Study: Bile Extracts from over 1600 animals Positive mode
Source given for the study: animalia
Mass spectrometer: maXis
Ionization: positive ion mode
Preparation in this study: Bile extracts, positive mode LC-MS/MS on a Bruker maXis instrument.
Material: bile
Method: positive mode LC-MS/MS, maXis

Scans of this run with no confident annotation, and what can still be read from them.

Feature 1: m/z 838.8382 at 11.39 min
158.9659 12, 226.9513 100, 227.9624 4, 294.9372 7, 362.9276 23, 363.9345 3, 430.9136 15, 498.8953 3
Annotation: Reads as salt cluster ion (C12H8O20F6Na11+).

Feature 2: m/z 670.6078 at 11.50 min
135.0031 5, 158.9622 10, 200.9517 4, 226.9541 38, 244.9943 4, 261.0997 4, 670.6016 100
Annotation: Reads as inorganic or metal-containing ion. This scan alone may not settle the call.

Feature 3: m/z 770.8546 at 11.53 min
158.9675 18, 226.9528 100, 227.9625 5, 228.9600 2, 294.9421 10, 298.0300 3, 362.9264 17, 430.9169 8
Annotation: Reads as salt cluster ion (C11H7O18F6Na10+).

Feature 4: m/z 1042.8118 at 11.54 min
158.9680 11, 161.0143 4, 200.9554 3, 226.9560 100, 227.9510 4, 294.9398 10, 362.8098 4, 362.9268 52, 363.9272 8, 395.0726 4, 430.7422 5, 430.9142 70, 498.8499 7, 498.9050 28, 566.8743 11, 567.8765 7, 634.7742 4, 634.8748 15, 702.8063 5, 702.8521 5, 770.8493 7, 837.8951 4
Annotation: Reads as salt cluster ion (C15H13O28F3Na15+).

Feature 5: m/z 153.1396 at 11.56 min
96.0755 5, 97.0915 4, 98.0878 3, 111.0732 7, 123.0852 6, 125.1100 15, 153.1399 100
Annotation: Mass differences fit C2H4 to 125.1100. Ion formula C9H17N2+; adduct and structure open. This scan alone may not settle the call.

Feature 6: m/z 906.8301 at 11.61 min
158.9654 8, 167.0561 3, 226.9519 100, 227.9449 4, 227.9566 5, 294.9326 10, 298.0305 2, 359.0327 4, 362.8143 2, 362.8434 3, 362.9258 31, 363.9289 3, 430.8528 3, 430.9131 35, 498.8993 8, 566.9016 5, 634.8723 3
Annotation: Reads as salt cluster ion (C13H13O26Na14+).

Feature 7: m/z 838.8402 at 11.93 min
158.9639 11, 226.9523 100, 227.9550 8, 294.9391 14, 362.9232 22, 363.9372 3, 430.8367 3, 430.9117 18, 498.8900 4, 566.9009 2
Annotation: Reads as salt cluster ion (C12H8O20F6Na11+).

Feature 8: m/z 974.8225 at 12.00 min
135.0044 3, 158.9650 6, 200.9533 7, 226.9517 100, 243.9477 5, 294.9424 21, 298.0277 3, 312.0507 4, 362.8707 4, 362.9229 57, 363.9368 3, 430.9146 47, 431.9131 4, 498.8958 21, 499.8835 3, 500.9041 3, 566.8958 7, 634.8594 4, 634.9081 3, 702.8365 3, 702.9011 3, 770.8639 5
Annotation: Reads as salt cluster ion (C14H14O28Na15+).

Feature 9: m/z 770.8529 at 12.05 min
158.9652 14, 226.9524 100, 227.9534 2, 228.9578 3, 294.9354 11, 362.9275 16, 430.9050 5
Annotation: Reads as salt cluster ion (C11H7O18F6Na10+). This scan alone may not settle the call.

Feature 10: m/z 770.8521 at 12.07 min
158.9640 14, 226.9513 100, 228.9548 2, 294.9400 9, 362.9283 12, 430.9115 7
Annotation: Reads as salt cluster ion (C11H7O18F6Na10+).

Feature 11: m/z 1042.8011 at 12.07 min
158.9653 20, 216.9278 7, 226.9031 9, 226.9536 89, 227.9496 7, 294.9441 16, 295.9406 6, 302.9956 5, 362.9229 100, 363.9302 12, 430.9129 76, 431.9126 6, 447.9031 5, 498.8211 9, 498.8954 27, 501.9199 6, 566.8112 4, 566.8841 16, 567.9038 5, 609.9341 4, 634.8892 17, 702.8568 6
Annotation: Reads as salt cluster ion (C15H13O28F3Na15+).

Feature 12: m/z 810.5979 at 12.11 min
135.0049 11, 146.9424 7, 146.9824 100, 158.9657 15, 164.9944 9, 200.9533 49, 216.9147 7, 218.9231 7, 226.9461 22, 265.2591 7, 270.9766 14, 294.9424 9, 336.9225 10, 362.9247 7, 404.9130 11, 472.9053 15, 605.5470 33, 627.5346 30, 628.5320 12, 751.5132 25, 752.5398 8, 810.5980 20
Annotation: Tentative composition C46H85NO8P+. Much of the strong signal is not assigned to this ion.

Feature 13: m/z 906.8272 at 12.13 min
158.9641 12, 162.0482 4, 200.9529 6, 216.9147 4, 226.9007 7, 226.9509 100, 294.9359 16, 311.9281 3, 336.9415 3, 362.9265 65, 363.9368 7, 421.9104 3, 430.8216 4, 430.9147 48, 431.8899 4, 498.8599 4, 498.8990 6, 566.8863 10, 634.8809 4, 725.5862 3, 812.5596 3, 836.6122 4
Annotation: Reads as salt cluster ion (C13H13O26Na14+).

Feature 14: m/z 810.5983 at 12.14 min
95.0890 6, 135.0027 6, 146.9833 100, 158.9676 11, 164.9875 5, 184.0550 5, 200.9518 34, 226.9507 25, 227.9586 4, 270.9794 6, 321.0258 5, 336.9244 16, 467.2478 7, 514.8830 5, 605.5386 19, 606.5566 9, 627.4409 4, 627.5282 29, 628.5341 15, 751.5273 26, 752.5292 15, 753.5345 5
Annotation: Mass differences fit C3H9N to 751.5273. Probably PC 38:4, C46H84NO8P, as [M+H]+.

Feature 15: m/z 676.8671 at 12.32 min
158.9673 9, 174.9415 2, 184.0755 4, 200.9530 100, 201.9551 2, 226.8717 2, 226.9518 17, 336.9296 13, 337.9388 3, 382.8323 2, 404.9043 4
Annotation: Reads as inorganic or metal-containing ion.
